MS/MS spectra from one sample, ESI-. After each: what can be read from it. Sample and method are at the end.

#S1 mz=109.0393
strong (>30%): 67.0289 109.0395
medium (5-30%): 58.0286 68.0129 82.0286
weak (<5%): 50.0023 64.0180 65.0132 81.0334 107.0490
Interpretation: Neutral losses: HCN to 82.0286, C2H2O to 67.0289. By mass alone: 82.0286 C4H4NO-, 68.0129 C3H2NO-, 67.0289 C3H3N2-. Formula: undetermined. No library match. Retention time: 147 s. CE 35.

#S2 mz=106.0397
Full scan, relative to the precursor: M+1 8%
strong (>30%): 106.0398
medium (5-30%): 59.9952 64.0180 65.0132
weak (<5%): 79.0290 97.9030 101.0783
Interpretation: By mass alone: 79.0290 C4H3N2-, 64.0180 C4H2N-. Formula: undetermined. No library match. Retention time: 117 s. CE 35.

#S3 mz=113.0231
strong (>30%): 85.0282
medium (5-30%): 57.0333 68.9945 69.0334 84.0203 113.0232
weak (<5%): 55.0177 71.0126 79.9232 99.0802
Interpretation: Ion C5H5O3-, likely [M-H]- of C5H6O3; structure open. Retention time: 160 s. CE 35.
Fragment ions: 113.0232 = precursor; 85.0282 = C4H5O2-; 71.0126 = C3H3O2-; 69.0334 = C4H5O-; 57.0333 = C3H5O-; 55.0177 = C3H3O-
Structure candidates for C5H6O3 [M-H]-, most likely first: CC1=C(O)C(=O)CO1: 0.33; 2-methyloxolane-3,4-dione, CC1OCC(=O)C1=O: 0.06; 3-hydroxy-2H-pyran-5-one, O=C1C=C(O)COC1: 0.04; none of these: 0.57

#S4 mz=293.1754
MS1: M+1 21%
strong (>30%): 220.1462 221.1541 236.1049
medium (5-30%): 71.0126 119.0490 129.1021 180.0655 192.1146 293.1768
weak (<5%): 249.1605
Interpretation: The ion is C17H25O4-. A better scan would help confirm this. Retention time: 150 s. CE 35.

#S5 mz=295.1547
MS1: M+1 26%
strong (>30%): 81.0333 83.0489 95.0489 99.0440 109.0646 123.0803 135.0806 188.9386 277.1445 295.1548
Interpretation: By mass alone: 135.0806 C9H11O-, 123.0803 C8H11O-. Formula: undetermined. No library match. Retention time: 124 s. CE 35.

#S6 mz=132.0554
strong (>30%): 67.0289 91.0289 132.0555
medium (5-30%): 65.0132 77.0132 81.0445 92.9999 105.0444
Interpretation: Neutral losses: HCN to 105.0444. By mass alone: 105.0444 C6H5N2-, 91.0289 C5H3N2-. Formula: undetermined. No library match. Retention time: 160 s. CE 35.

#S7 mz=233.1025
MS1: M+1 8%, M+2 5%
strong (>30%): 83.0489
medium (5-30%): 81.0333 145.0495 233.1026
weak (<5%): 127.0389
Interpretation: Tentative composition C10H17O6-. Likely class: Hydroxy acids and derivatives. Retention time: 154 s. CE 35.
Fragment ions: 233.1026 = precursor; 145.0495 = C6H9O4-; 83.0489 = C5H7O-; 81.0333 = C5H5O-
Structure candidates for C10H18O6 [M-H]-, most likely first: 6-[2-(2-hydroxyethoxy)ethoxy]-6-oxohexanoic acid, O=C(O)CCCCC(=O)OCCOCCO: 0.16; 6-(2,4-dihydroxybutoxy)-6-oxohexanoic acid, O=C(O)CCCCC(=O)OCC(O)CCO: 0.03; none of these: 0.81

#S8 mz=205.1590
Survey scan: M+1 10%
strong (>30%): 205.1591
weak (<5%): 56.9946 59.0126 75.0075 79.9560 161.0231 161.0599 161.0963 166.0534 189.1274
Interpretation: Formula: undetermined. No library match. Retention time: 140 s. CE 35.

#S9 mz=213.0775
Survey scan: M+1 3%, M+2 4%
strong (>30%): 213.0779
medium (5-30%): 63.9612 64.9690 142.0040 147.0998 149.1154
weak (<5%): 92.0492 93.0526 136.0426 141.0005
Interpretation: By mass alone: 92.0492 C6H6N-. Formula: undetermined. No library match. Retention time: 112 s. CE 35.

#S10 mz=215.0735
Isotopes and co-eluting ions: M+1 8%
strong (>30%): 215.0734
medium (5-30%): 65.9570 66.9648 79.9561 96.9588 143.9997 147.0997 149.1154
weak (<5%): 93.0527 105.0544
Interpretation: By mass alone: 105.0544 C4H9O3-. Formula: undetermined. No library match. Retention time: 121 s. CE 35.

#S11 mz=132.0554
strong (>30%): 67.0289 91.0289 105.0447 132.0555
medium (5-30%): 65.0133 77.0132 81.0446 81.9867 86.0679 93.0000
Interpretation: Neutral losses: HCN to 105.0447. By mass alone: 105.0447 C6H5N2-, 91.0289 C5H3N2-. Formula: undetermined. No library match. Retention time: 132 s. CE 35.

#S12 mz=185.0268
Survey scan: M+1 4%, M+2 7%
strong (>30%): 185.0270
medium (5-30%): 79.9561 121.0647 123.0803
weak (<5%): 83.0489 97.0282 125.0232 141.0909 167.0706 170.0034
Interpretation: Ion C8H9O3S-, likely [M-H]- of C8H10O3S; structure open. Likely class: Benzene and substituted derivatives. Retention time: 148 s. CE 35.
Fragment ions: 185.0270 = precursor; 125.0232 = C6H5O3-; 121.0647 = C8H9O-; 97.0282 = C5H5O2-; 83.0489 = C5H7O-
Structure candidates for C8H10O3S [M-H]-, most likely first: 2-ethylbenzenesulfonic acid, CCc1ccccc1S(=O)(=O)O: 0.38; 4-ethylphenylsulfonic acid, CCc1ccc(S(=O)(=O)O)cc1: 0.13; none of these: 0.49

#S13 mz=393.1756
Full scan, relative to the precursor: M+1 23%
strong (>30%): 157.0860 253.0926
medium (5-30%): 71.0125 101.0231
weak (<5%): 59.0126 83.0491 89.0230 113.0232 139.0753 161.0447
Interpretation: By mass alone: 157.0860 C8H13O3-, 101.0231 C4H5O3-, 71.0125 C3H3O2-. Formula: undetermined. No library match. Retention time: 163 s. CE 35.

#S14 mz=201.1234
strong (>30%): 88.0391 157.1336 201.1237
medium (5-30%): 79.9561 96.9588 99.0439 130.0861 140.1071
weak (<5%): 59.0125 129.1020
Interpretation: By mass alone: 157.1336 C8H17N2O-, 140.1071 C8H14NO-, 130.0861 C6H12NO2-, 129.1020 C6H13N2O-, 88.0391 C3H6NO2-, 59.0125 C2H3O2-. Formula: undetermined. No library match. Retention time: 165 s. CE 35.

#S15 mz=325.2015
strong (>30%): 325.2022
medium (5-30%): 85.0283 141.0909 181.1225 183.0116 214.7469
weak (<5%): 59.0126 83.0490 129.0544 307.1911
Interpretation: By mass alone: 141.0909 C8H13O2-, 129.0544 C6H9O3-, 85.0283 C4H5O2-, 59.0126 C2H3O2-. Formula: undetermined. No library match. Retention time: 133 s. CE 35.

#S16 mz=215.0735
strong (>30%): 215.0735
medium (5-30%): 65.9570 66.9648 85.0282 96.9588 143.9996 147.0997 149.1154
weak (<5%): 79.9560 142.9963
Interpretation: By mass alone: 85.0282 C4H5O2-. Formula: undetermined. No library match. Retention time: 163 s. CE 35.

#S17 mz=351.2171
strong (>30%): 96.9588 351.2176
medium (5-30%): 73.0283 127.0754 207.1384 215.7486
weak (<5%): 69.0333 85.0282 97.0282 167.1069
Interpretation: By mass alone: 127.0754 C7H11O2-, 85.0282 C4H5O2-, 73.0283 C3H5O2-. Formula: undetermined. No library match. Retention time: 130 s. CE 35.

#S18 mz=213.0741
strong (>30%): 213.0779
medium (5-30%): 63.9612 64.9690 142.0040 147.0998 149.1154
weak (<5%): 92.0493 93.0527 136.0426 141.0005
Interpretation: By mass alone: 92.0493 C6H6N-. Formula: undetermined. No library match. The spectrum may be mixed. Retention time: 171 s. CE 35.

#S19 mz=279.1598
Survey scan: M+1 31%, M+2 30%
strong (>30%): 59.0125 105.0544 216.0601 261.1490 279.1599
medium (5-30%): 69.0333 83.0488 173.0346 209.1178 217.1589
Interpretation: By mass alone: 105.0544 C4H9O3-, 59.0125 C2H3O2-. Formula: undetermined. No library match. Retention time: 128 s. CE 35.

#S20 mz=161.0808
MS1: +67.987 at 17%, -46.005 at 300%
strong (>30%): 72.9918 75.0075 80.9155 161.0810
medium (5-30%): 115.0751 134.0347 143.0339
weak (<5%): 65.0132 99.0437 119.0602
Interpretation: Neutral losses: CH2O2 to 115.0751. By mass alone: 119.0602 C7H7N2-, 75.0075 C2H3O3-, 72.9918 C2HO3-. Formula: undetermined. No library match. Retention time: 146 s. CE 35.

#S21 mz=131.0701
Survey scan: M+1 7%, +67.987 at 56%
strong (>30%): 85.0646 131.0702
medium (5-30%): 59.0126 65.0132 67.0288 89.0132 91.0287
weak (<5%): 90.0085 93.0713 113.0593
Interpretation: Neutral losses: CH2O2 to 85.0646. By mass alone: 59.0126 C2H3O2-. Formula: undetermined. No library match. Retention time: 144 s. CE 35.

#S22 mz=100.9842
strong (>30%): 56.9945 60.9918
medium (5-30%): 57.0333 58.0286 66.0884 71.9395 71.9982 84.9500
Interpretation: Neutral losses: CO2 to 56.9945. Formula: undetermined. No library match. Retention time: 170 s. CE 35.

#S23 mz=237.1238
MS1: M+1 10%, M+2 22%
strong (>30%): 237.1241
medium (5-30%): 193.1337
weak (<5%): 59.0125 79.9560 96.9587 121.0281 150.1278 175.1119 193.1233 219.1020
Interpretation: By mass alone: 150.1278 C10H16N-, 59.0125 C2H3O2-. Formula: undetermined. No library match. Retention time: 140 s. CE 35.

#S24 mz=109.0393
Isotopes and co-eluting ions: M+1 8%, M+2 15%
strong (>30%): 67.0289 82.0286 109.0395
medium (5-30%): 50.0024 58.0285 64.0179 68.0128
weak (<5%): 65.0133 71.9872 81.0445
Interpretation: Neutral losses: HCN to 82.0286, C2H2O to 67.0289. By mass alone: 82.0286 C4H4NO-, 68.0128 C3H2NO-, 67.0289 C3H3N2-, 64.0179 C4H2N-. Formula: undetermined. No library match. Retention time: 170 s. CE 35.

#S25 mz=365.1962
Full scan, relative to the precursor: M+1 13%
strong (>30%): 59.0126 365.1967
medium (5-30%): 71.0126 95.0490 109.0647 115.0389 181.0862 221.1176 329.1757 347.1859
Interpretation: By mass alone: 115.0389 C5H7O3-, 71.0126 C3H3O2-, 59.0126 C2H3O2-. Formula: undetermined. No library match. Retention time: 123 s. CE 35.

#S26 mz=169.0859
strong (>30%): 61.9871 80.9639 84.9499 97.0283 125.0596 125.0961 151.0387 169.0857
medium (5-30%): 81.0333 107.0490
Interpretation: Tentative composition C9H13O3-. The spectrum may be mixed. Retention time: 156 s. CE 35.
Fragment ions: 169.0857 = precursor; 125.0961 = C8H13O-; 125.0596 = C7H9O2-; 107.0490 = C7H7O-; 97.0283 = C5H5O2-; 81.0333 = C5H5O-

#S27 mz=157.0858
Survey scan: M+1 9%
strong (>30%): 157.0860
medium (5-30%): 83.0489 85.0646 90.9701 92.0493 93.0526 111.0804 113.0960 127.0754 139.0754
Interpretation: The ion is C8H13O3-. Retention time: 155 s. CE 35.
Fragment ions: 157.0860 = precursor; 139.0754 = C8H11O2-; 127.0754 = C7H11O2-; 113.0960 = C7H13O-; 111.0804 = C7H11O-; 85.0646 = C5H9O-; 83.0489 = C5H7O-

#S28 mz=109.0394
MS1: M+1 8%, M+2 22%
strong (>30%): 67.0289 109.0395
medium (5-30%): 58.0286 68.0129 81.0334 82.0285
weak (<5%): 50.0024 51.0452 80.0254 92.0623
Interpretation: Neutral losses: HCN to 82.0285, C2H2O to 67.0289. By mass alone: 82.0285 C4H4NO-, 68.0129 C3H2NO-, 67.0289 C3H3N2-. Formula: undetermined. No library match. Retention time: 132 s. CE 35.

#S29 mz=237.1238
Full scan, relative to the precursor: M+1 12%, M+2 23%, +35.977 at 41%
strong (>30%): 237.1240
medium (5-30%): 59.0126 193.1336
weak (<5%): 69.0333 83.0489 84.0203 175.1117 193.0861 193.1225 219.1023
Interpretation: By mass alone: 59.0126 C2H3O2-. Formula: undetermined. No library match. Retention time: 117 s. CE 35.

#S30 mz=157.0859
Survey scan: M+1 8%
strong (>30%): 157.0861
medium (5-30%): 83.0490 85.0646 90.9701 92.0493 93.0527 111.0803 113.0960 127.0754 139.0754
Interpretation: The ion is C8H13O3-. Retention time: 167 s. CE 35.
Fragment ions: 157.0861 = precursor; 139.0754 = C8H11O2-; 127.0754 = C7H11O2-; 113.0960 = C7H13O-; 111.0803 = C7H11O-; 85.0646 = C5H9O-; 83.0490 = C5H7O-

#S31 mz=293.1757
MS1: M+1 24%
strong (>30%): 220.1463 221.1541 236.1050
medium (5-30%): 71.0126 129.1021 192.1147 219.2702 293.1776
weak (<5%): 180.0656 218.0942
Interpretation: The ion is C17H25O4-. A better scan would help confirm this. Retention time: 165 s. CE 35.

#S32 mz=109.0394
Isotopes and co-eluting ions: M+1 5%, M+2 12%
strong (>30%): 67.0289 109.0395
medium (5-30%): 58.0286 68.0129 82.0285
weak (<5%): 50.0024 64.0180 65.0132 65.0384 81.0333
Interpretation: Neutral losses: HCN to 82.0285, C2H2O to 67.0289. By mass alone: 82.0285 C4H4NO-, 68.0129 C3H2NO-, 67.0289 C3H3N2-. Formula: undetermined. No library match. Retention time: 110 s. CE 35.

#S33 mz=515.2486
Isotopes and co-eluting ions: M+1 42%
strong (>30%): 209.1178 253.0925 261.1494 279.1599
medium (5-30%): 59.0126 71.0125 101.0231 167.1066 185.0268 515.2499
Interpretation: By mass alone: 167.1066 C10H15O2-, 101.0231 C4H5O3-, 71.0125 C3H3O2-, 59.0126 C2H3O2-. Formula: undetermined. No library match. Retention time: 119 s. CE 35.

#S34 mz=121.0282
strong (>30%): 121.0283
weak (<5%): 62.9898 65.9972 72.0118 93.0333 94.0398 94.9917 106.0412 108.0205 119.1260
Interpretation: Neutral losses: CO to 93.0333. Formula: undetermined. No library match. The spectrum may be mixed. Retention time: 145 s. CE 35.

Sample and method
MS platform: Q Exactive
Study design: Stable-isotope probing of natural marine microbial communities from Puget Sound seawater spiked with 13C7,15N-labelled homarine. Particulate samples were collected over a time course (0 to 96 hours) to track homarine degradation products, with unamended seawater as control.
Setting: Puget Sound seawater, 8 m depth, summer
Time: 96 hours
Material: marine particulate matter on filter
Latitude and longitude as deposited: 48.15 N, 123.01 W
Dose: 90 nM
Method: HILIC negative mode DDA
Treatment: 13C7,15N-labelled homarine
Study: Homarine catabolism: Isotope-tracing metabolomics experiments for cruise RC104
